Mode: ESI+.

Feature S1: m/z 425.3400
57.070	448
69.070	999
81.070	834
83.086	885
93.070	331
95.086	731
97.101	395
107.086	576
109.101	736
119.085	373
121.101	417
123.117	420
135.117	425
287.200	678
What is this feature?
Likely stigmasta-4,22-diene-3,6-dione, CCC(C=CC(C)C1CCC2C3CC(=O)C4=CC(=O)CCC4(C)C3CCC12C)C(C)C (C29H44O2, [M+H]+). RT 327 s.
Structure candidates for C29H44O2 [M+H]+, most likely first: stigmasta-4,22-diene-3,6-dione, CCC(C=CC(C)C1CCC2C3CC(=O)C4=CC(=O)CCC4(C)C3CCC12C)C(C)C 74% | something else 26%
Peak formulas, by exact mass: 287.200 = C19H27O2+ (piece *C1CCC2C3CC(=O)C4=CC(=O)CCC4(C)C3CCC12C) | 135.117 = C10H15+ | 123.117 = C9H15+ | 119.085 = C9H11+ | 109.101 = C8H13+ | 107.086 = C8H11+ | 97.101 = C7H13+ | 95.086 = C7H11+ | 93.070 = C7H9+ | 83.086 = C6H11+ | 81.070 = C6H9+ | 69.070 = C5H9+ | 57.070 = C4H9+

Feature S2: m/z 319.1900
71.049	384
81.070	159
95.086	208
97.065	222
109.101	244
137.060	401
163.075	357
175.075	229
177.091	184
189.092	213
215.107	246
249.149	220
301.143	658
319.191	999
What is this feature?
Best ion formula, uncertain: C17H28NaO4+. This ion alone may not settle the call. RT 328 s.
Peak formulas, by exact mass: 319.191 = C17H28NaO4+ (precursor) | 249.149 = C15H21O3+ (loss of C2H7NaO) | 177.091 = C11H13O2+ (loss of C6H15NaO2) | 175.075 = C11H11O2+ (loss of C6H17NaO2) | 163.075 = C10H11O2+ (loss of C7H17NaO2) | 137.060 = C8H9O2+ (loss of C9H19NaO2) | 109.101 = C8H13+ | 97.065 = C6H9O+ | 95.086 = C7H11+ | 81.070 = C6H9+ | 71.049 = C4H7O+

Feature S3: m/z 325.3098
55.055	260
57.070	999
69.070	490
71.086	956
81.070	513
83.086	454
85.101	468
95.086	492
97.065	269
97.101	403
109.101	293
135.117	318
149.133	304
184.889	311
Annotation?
Likely the lipid FA 21:1 (C21H40O2, [M+H]+). RT 332 s.
Peak formulas, by exact mass: 149.133 = C11H17+ (loss of C10H24O2) | 135.117 = C10H15+ (loss of C11H26O2) | 109.101 = C8H13+ | 97.101 = C7H13+ | 97.065 = C6H9O+ | 95.086 = C7H11+ | 85.101 = C6H13+ | 83.086 = C6H11+ | 81.070 = C6H9+ | 71.086 = C5H11+ | 69.070 = C5H9+ | 57.070 = C4H9+ | 55.055 = C4H7+

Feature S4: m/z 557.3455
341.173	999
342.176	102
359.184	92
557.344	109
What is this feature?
Tentative formulas, best first: C25H53N2O9S+, score 0.17. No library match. RT 336 s.

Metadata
Source given for the study: environmental samples
Instrument: Q Exactive
Study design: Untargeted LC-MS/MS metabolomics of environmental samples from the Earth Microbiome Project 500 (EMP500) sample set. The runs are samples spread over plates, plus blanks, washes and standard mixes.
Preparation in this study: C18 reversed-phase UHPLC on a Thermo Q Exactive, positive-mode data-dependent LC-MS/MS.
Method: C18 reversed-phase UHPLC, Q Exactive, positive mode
Dataset: EMP 500 Metabolomics
